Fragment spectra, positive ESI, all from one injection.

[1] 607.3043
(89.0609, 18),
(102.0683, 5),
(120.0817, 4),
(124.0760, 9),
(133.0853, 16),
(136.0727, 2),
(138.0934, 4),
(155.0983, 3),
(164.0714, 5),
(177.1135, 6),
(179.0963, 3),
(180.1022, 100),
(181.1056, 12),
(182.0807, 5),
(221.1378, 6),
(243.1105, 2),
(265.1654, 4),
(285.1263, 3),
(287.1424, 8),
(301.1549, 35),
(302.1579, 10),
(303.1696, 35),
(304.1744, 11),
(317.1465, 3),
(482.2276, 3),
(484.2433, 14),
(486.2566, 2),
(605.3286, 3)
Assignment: Ion formula probably C33H41N4O7+. What was isolated is the M+2 isotope of that ion. tR 4.0 min.

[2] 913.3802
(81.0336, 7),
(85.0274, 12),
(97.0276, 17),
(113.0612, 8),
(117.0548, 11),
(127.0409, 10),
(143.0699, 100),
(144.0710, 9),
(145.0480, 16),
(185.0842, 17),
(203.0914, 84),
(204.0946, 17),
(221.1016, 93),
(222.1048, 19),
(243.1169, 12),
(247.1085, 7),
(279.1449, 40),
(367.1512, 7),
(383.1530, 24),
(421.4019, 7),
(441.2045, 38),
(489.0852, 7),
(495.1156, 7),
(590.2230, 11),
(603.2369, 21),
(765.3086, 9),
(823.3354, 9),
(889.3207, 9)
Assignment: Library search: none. No confident formula. Low-mass fragments fit 117.0548 C5H9O3+, 81.0336 C5H5O+. tR 2.3 min.

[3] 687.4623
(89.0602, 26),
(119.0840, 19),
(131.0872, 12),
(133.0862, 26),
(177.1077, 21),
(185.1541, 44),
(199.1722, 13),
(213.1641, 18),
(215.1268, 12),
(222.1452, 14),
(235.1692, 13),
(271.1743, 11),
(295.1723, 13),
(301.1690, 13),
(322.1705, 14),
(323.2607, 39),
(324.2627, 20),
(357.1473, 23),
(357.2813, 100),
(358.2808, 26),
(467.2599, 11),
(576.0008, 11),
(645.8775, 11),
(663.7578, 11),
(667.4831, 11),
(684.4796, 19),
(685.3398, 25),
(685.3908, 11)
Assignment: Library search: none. No confident formula. Low-mass fragments fit 89.0602 C4H9O2+. tR 5.3 min.

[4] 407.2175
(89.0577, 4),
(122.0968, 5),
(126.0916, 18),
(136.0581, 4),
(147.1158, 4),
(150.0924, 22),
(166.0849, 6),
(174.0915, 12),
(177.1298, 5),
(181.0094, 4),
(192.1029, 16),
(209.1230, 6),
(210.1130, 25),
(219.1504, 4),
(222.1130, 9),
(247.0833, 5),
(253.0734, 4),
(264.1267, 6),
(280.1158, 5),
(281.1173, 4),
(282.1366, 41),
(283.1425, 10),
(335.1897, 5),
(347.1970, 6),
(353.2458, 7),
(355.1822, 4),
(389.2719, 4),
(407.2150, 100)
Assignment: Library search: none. No confident formula. Mass differences fit C2H4O2 to 347.1970. Low-mass fragments fit 126.0916 C7H12NO+, 122.0968 C8H12N+. tR 4.3 min.

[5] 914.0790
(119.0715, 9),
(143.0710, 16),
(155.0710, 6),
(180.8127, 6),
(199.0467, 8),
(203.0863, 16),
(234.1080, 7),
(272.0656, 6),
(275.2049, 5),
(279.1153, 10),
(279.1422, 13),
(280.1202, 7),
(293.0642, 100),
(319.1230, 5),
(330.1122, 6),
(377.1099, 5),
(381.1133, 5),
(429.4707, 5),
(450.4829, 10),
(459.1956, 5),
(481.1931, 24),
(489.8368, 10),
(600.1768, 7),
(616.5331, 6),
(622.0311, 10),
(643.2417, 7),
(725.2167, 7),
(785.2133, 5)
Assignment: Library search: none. No confident formula. Low-mass fragments fit 155.0710 C8H11O3+, 143.0710 C7H11O3+. tR 0.9 min.

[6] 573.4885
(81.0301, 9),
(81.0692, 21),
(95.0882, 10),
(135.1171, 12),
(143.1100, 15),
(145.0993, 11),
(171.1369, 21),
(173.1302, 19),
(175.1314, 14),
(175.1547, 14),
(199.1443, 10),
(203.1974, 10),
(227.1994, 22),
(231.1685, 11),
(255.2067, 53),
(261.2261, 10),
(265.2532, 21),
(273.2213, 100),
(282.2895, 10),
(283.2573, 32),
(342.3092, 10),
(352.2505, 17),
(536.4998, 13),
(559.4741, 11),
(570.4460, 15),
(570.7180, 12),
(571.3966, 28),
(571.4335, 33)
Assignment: Ion formula probably C37H65O4+. Some main peaks are unassigned, so the spectrum may be mixed. tR 8.8 min.

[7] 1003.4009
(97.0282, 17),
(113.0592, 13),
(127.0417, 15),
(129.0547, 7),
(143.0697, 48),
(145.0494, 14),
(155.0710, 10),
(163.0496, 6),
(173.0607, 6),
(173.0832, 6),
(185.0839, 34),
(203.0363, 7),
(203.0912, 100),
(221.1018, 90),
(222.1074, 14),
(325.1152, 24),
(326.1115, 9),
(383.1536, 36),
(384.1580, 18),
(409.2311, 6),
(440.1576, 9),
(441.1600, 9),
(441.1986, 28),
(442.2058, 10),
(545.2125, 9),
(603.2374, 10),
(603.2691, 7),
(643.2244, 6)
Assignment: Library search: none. No confident formula. Low-mass fragments fit 155.0710 C8H11O3+, 129.0547 C6H9O3+, 97.0282 C5H5O2+. tR 1.8 min.

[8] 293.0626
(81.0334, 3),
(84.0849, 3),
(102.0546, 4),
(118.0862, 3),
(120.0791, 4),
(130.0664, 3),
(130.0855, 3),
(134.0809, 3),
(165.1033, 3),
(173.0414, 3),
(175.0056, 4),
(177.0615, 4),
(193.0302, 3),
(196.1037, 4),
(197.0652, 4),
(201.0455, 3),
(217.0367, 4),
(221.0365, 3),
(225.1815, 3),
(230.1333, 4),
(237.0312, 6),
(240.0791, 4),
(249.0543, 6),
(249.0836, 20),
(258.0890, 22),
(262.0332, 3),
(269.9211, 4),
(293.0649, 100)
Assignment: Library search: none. No confident formula. Low-mass fragments fit 134.0809 C5H12NO3+, 118.0862 C5H12NO2+, 81.0334 C5H5O+. tR 0.9 min.

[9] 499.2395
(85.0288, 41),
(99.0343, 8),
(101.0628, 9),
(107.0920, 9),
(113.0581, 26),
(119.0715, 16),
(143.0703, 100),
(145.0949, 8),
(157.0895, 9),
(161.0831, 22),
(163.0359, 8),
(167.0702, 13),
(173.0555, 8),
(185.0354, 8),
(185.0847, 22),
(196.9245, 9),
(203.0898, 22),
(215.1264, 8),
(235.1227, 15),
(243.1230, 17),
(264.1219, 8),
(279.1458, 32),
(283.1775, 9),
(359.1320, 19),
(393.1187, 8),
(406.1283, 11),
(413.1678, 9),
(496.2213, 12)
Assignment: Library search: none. No confident formula. Low-mass fragments fit 173.0555 C6H9N2O4+, 143.0703 C7H11O3+, 85.0288 C4H5O2+. tR 2.2 min.

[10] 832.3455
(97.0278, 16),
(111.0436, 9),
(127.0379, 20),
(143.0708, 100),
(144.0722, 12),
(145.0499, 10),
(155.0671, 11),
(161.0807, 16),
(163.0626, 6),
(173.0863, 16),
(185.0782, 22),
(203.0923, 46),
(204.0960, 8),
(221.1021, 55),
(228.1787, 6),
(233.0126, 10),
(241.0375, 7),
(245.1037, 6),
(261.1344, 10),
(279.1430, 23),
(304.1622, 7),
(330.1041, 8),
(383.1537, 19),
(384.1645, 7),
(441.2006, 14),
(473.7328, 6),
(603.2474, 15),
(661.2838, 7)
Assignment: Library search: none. No confident formula. Low-mass fragments fit 145.0499 C6H9O4+, 143.0708 C7H11O3+. tR 2.3 min.

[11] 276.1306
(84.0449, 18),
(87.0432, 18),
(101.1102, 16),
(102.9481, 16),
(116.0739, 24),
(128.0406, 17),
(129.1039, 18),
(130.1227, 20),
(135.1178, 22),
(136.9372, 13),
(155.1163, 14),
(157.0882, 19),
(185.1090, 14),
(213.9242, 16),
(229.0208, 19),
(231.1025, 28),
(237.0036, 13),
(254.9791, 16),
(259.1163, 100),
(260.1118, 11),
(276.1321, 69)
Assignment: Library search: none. No confident formula. Low-mass fragments fit 130.1227 C7H16NO+, 84.0449 C4H6NO+. tR 1.7 min.

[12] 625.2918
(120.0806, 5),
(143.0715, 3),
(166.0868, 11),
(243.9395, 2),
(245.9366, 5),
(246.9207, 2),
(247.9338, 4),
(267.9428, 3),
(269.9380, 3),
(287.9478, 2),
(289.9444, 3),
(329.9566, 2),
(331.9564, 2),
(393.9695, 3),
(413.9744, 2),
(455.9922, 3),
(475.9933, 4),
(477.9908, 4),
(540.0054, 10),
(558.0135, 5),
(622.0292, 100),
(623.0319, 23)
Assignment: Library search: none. No confident formula. Low-mass fragments fit 166.0868 C9H12NO2+, 120.0806 C8H10N+. tR 0.8 min.

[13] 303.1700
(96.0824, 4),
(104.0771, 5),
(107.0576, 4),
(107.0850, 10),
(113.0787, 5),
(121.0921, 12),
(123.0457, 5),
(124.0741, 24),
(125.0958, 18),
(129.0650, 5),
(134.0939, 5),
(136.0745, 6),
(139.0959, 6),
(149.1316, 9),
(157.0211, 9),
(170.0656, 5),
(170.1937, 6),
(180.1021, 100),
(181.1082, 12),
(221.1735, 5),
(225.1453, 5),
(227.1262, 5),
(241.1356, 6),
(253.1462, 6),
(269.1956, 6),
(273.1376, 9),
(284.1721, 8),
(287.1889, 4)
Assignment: Tentatively CCC1=C(C)C(=O)NC1=Cc1[nH]c(C)c(CCC(=O)O)c1C or a related isomer (C17H22N2O3, [M+H]+). A better scan would help confirm this. tR 4.5 min.
Annotated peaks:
  180.1021 = C10H14NO2+
  125.0958 = C8H13O+
  107.0850 = C8H11+
Ranked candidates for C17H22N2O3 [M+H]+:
  CCC1=C(C)C(=O)NC1=Cc1[nH]c(C)c(CCC(=O)O)c1C, p=0.18
  CCC1=C(CC)C(=Cc2[nH]cc(CCC(=O)O)c2C)NC1=O, p=0.04
  CCC1=C(C)C(=O)NC1=Cc1cc(C)c(CCCC(=O)O)[nH]1, p=0.03
  other, p=0.75

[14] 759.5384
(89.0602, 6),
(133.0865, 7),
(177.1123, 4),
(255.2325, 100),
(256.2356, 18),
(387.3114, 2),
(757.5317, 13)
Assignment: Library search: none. Candidate ion formulas, none certain: C38H80O12P+ (score 0.44, explains 70%); C43H76NaO9+ (score 0.42, explains 70%); C45H75O9+ (score 0.09, explains 70%). Low-mass fragments fit 89.0602 C4H9O2+. tR 6.8 min.

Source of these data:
Sample origin: Homo sapiens
MS platform: maXis
Study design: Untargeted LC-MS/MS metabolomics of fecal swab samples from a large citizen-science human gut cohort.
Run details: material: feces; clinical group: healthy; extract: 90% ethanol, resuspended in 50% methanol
Data set: AmericanGut3K dataset
